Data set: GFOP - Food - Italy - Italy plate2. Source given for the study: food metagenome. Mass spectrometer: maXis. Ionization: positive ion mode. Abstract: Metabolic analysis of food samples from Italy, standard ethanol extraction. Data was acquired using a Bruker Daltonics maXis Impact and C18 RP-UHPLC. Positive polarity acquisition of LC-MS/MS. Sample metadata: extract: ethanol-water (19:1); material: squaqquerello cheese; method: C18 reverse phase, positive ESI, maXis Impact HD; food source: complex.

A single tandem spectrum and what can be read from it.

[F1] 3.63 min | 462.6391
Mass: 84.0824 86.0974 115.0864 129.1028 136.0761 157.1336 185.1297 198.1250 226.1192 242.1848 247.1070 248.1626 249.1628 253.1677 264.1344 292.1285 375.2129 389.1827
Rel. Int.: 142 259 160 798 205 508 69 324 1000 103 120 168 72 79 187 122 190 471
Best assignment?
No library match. No formula scored well. By mass alone: 136.0761 C8H10NO+, 115.0864 C5H11N2O+, 86.0974 C5H12N+. Often a marker: 136.0761 (tyrosine immonium), 86.0974 (leucine or isoleucine immonium); isomers are possible.
